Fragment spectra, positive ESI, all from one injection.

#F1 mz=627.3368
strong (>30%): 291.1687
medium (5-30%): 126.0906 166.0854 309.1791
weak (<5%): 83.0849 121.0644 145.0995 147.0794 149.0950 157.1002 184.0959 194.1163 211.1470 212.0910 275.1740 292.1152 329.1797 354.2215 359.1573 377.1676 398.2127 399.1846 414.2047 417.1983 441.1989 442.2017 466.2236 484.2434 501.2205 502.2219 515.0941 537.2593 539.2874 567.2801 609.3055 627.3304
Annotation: Small ions: 166.0854 C9H12NO2+, 126.0906 C7H12NO+. Formula: undetermined. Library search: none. Elutes at 6.3 min.

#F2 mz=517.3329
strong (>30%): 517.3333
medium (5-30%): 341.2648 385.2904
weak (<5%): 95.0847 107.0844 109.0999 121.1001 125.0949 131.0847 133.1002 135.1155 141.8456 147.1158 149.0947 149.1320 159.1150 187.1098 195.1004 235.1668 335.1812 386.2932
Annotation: Mass differences fit C5H8O4 to 385.2904. Tentative composition C25H50NaO9+. This ion alone may not settle the call. Estimated probability 0.74. Elutes at 9.6 min.

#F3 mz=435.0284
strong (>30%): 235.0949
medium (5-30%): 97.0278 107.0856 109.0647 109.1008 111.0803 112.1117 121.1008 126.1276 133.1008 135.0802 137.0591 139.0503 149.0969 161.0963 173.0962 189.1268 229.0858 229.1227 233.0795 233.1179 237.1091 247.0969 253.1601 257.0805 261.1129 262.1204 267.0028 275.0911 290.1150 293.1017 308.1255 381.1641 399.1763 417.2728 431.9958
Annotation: Small ions: 137.0591 C8H9O2+, 135.0802 C9H11O+, 133.1008 C10H13+, 121.1008 C9H13+, 112.1117 C7H14N+, 111.0803 C7H11O+, 109.1008 C8H13+, 97.0278 C5H5O2+. Formula: undetermined. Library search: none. Elutes at 7.6 min.

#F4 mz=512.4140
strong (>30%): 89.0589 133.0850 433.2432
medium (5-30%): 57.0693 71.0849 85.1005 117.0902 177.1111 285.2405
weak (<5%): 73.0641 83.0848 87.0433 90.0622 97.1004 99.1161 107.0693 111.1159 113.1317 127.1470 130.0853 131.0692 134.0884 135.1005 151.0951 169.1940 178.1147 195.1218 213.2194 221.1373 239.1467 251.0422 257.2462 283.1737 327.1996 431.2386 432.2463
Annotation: [M+NH4]+ of C26H54O8; a weak lead is Dodecylheptaglycol, CCCCCCCCCCCCOCCOCCOCCOCCOCCOCCOCCO or something close to it. Likely class: Organooxygen compounds. Estimated probability 0.68. Elutes at 11.4 min.
Ranked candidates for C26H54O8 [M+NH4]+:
Dodecylheptaglycol, CCCCCCCCCCCCOCCOCCOCCOCCOCCOCCOCCO 0.68
other 0.32

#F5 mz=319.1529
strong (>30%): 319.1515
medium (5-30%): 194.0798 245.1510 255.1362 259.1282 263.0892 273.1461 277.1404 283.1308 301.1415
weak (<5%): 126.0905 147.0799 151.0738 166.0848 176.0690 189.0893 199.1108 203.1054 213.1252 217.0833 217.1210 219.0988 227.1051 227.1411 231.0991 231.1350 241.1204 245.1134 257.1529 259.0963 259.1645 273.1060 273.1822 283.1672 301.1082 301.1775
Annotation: Mass differences fit H2O to 301.1415, CH2O2 to 273.1461, C4H8 to 263.0892, CH2O2 + H2O to 255.1362. Peaks explained: 301.1415 C18H21O4+, 283.1308 C18H19O3+, 273.1461 C17H21O3+, 263.0892 C14H15O5+, 255.1362 C17H19O2+, 241.1204 C16H17O2+. Likely formula C18H22O5 ([M+H]+, ion C18H23O5+). Estimated probability 0.85. Elutes at 5.3 min.

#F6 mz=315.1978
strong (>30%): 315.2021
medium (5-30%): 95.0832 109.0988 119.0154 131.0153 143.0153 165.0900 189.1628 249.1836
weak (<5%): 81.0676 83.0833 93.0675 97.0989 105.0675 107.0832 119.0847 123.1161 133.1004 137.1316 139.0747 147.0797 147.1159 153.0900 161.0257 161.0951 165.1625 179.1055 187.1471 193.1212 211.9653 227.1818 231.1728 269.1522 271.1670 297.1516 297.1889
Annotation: Small ions: 165.1625 C12H21+, 139.0747 C8H11O2+, 137.1316 C10H17+, 123.1161 C9H15+. Tentative formulas, best first: C17H31O3S+, score 0.26. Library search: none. Elutes at 5.6 min.

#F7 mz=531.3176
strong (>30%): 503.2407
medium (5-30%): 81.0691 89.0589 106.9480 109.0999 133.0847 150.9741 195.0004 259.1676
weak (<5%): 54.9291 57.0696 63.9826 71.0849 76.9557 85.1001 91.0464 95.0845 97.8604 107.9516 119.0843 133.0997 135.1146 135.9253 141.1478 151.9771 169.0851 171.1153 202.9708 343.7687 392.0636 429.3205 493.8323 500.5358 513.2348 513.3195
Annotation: Small ions: 133.0847 C6H13O3+, 89.0589 C4H9O2+, 81.0691 C6H9+. Formula: undetermined. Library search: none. Elutes at 10.8 min.

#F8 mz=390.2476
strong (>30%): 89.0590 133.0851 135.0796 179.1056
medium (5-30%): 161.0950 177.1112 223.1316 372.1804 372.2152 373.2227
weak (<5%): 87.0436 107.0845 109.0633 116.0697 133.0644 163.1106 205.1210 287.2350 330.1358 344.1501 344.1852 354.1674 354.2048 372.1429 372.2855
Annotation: Small ions: 135.0796 C9H11O+, 133.0851 C6H13O3+, 89.0590 C4H9O2+. Tentative formulas, best first: C19H36NO7+, score 0.89. The first would be C19H32O7 as [M+NH4]+. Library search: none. Elutes at 6.5 min.

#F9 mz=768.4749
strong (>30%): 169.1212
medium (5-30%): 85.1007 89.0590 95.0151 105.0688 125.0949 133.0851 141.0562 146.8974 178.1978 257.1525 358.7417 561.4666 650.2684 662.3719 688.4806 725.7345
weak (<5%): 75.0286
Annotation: Small ions: 169.1212 C10H17O2+, 133.0851 C6H13O3+, 125.0949 C8H13O+, 105.0688 C8H9+, 89.0590 C4H9O2+, 85.1007 C6H13+. Formula: undetermined. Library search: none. Elutes at 11.2 min.

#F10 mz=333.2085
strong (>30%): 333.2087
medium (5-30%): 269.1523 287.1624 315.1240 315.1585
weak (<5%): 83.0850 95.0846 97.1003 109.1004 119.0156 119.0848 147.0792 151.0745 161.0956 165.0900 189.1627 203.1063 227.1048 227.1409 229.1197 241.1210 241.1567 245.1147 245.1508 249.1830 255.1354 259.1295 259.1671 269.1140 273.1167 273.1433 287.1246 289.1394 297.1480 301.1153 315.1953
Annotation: Small ions: 119.0848 C9H11+, 109.1004 C8H13+, 97.1003 C7H13+, 95.0846 C7H11+, 83.0850 C6H11+. Formula: undetermined. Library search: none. Elutes at 5.4 min.

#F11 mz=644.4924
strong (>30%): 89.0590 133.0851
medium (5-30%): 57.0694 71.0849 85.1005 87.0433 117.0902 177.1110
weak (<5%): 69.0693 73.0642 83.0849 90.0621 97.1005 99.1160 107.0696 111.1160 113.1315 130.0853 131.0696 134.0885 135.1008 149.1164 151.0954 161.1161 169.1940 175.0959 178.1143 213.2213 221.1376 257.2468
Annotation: [M+NH4]+ of C32H66O11; a weak lead is CCCCCCCCCCCCOCCOCCOCCOCCOCCOCCOCCOCCOCCOCCO or something close to it. Likely class: Organooxygen compounds. Estimated probability 0.53. Elutes at 11.3 min.
Ranked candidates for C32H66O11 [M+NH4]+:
CCCCCCCCCCCCOCCOCCOCCOCCOCCOCCOCCOCCOCCOCCO 0.53
other 0.47

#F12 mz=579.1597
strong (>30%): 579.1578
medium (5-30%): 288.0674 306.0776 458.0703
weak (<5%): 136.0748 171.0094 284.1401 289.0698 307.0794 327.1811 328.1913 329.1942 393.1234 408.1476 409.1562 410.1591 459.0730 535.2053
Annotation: Peaks explained: 458.0703 C22H20NO6S2+, 409.1562 C23H25N2O3S+, 393.1234 C22H21N2O3S+, 306.0776 C15H16NO4S+, 288.0674 C15H14NO3S+, 136.0748 C8H10NO+. The ion is C30H31N2O6S2+. Likely class: Benzene and substituted derivatives. Estimated probability 0.93. Elutes at 5.5 min.
Ranked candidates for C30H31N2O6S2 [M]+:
CCNc1ccc(C(=C2C=CC(=[N+](CC)Cc3cccc(S(=O)(=O)O)c3)C=C2)c2ccccc2S(=O)(=O)O)cc1 0.30
other 0.70

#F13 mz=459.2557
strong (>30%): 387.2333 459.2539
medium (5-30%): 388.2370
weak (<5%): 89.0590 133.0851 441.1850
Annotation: Tentative formulas, best first: C27H39O4S+, score 0.21. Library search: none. Elutes at 6.7 min.

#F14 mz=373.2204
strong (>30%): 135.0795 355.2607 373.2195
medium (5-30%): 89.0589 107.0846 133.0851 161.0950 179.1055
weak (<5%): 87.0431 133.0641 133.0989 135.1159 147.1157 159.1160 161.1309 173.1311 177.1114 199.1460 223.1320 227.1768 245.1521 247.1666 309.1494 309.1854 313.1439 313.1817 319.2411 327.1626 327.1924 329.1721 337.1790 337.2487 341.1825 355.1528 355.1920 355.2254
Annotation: Tentative composition C19H33O7+. This ion alone may not settle the call. Estimated probability 0.90. Elutes at 6.5 min.

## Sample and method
Source given for the study: environmental samples
Acquired on: LTQ Orbitrap Elite
Material: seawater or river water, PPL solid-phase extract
Dataset: IB2020 Ocean-Air transport Non-targted MS/MS pos/neg mode (Full Dataset)
Tags: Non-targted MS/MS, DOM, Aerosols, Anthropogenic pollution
